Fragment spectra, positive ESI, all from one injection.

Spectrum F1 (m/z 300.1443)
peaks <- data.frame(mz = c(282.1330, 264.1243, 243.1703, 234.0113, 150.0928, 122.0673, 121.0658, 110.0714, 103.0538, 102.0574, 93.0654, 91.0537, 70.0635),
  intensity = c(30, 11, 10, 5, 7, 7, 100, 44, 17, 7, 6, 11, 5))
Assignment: Ion formula C14H22NO6+; adduct and structure open. A better scan would help confirm this. Eluted at 0.8 min.

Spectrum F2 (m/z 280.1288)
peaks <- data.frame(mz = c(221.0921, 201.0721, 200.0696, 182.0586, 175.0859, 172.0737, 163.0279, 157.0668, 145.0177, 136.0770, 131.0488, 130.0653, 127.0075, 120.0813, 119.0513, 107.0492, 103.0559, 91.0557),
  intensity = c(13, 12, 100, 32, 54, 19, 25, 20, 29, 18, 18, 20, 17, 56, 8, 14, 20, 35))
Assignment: Low-mass fragments fit 130.0653 C9H8N+, 120.0813 C8H10N+, 107.0492 C7H7O+. Often a marker: 130.0653 (indole methylene), 120.0813 (phenylalanine immonium); isomers are possible. Candidate ion formulas, none certain: C13H18N3O4+, score 0.21. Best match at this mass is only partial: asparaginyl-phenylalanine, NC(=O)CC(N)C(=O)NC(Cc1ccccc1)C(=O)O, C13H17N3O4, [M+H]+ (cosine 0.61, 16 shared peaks). Eluted at 2.5 min.

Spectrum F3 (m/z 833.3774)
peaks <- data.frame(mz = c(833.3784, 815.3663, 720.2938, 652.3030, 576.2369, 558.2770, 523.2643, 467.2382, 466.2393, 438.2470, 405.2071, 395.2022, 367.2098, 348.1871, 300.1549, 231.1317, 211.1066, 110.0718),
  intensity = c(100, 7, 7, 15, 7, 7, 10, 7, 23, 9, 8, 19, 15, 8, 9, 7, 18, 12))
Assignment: Losses from the precursor: H2O to 815.3663. No confident formula. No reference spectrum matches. Eluted at 3.1 min.

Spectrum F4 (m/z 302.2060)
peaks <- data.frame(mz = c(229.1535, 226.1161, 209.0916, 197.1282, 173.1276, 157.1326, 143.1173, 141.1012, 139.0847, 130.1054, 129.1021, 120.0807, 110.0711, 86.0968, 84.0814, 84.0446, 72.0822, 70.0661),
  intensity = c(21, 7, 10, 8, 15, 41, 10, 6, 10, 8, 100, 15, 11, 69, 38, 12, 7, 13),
  ion = c("C11H21N2O3+ loss of C3H7NO", NA, NA, "C10H17N2O2+ loss of C4H11NO2", "C8H17N2O2+ loss of C6H11NO2", NA, "C7H15N2O+ loss of C7H13NO3", NA, NA, NA, "C6H13N2O+ loss of C8H15NO3", "C8H10N+ loss of C6H18N2O4", "C5H8N3+ loss of C9H20O4", "C5H12N+", "C5H10N+", "C4H6NO+", NA, "C4H8N+"))
Assignment: Ion C14H28N3O4+, likely [M+H]+ of C14H27N3O4; structure open. A better scan would help confirm this. (p = 0.73). Eluted at 3.4 min.

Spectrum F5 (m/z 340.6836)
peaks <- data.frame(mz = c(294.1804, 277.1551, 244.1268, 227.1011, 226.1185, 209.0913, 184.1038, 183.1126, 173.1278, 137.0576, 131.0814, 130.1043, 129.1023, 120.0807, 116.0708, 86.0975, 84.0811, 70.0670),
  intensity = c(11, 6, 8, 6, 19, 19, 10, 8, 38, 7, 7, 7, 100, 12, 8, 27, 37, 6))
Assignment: Low-mass fragments fit 131.0814 C5H11N2O2+, 120.0807 C8H10N+, 116.0708 C5H10NO2+, 84.0811 C5H10N+. Often a marker: 84.0811 (lysine or pipecolate immonium); isomers are possible. No confident formula. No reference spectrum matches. Eluted at 3.5 min.

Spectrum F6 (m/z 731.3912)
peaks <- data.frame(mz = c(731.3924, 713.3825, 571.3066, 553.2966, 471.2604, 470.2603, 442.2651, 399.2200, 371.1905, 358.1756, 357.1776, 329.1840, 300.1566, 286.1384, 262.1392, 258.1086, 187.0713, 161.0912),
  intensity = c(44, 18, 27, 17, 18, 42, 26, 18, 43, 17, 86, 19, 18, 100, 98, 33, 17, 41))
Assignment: Losses from the precursor: H2O to 713.3825. Low-mass fragments fit 161.0912 C6H13N2O3+. No confident formula. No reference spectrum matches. Eluted at 3.5 min.

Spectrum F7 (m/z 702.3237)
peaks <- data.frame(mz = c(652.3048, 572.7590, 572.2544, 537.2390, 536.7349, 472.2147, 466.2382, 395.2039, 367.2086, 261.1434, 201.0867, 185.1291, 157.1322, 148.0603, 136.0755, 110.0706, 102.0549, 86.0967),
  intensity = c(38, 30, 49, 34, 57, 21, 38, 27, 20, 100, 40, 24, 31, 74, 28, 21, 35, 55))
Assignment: Low-mass fragments fit 110.0706 C5H8N3+, 102.0549 C4H8NO2+, 86.0967 C5H12N+. Often a marker: 110.0706 (histidine immonium), 86.0967 (leucine or isoleucine immonium); isomers are possible. No confident formula. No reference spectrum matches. Eluted at 3.5 min.

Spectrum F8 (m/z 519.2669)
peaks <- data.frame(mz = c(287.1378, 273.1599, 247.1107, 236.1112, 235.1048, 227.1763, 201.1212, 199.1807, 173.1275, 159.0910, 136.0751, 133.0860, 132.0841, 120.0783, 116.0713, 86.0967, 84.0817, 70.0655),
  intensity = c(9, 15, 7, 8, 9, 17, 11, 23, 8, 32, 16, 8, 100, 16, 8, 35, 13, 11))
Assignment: Low-mass fragments fit 159.0910 C10H11N2+, 116.0713 C5H10NO2+, 86.0967 C5H12N+, 84.0817 C5H10N+, 70.0655 C4H8N+. Often a marker: 159.0910 (tryptophan immonium), 86.0967 (leucine or isoleucine immonium); isomers are possible. No confident formula. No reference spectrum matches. Eluted at 4.0 min.

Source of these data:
Organism or sample type: Acinonyx jubatus
Mass spectrometer: maXis
Preparation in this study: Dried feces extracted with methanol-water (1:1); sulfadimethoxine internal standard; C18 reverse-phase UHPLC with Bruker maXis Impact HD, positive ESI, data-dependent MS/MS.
Material: feces
Method: C18 positive ESI maXis
Health: healthy
Data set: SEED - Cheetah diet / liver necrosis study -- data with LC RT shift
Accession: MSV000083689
